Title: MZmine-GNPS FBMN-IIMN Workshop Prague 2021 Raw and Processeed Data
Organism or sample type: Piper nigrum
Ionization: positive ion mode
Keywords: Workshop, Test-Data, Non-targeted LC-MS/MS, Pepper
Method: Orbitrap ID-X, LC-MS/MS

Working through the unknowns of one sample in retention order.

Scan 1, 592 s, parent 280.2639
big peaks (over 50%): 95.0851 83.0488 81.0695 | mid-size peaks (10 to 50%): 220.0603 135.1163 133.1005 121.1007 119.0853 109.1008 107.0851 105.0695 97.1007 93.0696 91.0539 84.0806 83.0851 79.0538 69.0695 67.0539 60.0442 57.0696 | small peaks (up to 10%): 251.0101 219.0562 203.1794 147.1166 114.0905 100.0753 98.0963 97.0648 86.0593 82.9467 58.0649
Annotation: Probably FA 18:2 amide, C18H33NO, as [M+H]+. Estimated probability 0.82.

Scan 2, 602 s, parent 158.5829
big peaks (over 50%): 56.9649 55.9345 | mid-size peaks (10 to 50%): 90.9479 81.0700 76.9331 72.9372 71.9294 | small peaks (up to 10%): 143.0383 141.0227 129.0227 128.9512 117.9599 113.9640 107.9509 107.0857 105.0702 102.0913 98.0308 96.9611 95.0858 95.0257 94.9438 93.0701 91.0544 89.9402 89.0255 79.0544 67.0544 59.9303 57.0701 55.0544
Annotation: Formula: undetermined. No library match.

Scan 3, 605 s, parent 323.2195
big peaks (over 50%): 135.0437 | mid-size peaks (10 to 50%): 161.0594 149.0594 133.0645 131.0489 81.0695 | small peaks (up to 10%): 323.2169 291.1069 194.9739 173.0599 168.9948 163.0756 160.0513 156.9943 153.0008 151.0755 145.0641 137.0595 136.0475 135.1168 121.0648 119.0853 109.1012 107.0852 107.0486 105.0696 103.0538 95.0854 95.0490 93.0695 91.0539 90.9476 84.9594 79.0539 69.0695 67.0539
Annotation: Low-mass fragments fit 107.0852 C8H11+, 105.0696 C8H9+, 93.0695 C7H9+, 81.0695 C6H9+, 79.0539 C6H7+. Candidate ion formulas, none certain: C17H32NaO4+ 0.09. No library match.

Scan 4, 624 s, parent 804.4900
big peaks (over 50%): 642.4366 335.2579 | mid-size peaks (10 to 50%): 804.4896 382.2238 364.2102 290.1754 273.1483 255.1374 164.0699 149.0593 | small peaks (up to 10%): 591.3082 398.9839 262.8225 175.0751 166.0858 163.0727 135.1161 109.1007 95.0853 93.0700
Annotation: Precursor loses C6H10O5 to 642.4366. Low-mass fragments fit 135.1161 C10H15+, 109.1007 C8H13+, 93.0700 C7H9+. Formula: undetermined. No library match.

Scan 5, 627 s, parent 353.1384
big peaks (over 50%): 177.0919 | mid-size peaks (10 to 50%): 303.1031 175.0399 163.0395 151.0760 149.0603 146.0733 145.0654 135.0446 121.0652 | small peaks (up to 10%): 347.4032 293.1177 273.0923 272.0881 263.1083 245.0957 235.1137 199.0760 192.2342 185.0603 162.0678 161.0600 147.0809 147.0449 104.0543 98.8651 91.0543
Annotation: Best ion formula, uncertain: C21H21O5+. Another ion of the same compound would help confirm this.

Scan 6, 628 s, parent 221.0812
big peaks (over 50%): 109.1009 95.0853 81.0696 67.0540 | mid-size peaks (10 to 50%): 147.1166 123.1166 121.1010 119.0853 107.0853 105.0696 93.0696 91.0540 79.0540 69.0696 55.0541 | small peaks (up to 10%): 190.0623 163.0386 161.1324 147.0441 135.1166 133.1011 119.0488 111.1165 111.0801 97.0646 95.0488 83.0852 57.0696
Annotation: Assigned ions: 105.0696 C8H9+, 81.0696 C6H9+, 69.0696 C5H9+, 67.0540 C5H7+. Composition C12H13O4+; not identified further. Estimated probability 1.00.

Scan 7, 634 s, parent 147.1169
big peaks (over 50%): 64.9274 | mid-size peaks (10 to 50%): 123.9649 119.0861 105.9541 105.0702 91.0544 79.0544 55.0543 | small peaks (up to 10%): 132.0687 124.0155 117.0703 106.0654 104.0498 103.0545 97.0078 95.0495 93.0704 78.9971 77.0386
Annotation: Precursor loses C2H4 to 119.0861, C3H6 to 105.0702, C4H8 to 91.0544, C5H8 to 79.0544. Composition C11H15+; not identified further.

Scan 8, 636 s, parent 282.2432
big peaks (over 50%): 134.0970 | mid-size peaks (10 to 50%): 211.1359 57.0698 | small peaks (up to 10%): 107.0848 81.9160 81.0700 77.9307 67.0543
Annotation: Low-mass fragments fit 107.0848 C8H11+, 81.0700 C6H9+, 67.0543 C5H7+, 57.0698 C4H9+. Formula: undetermined. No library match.
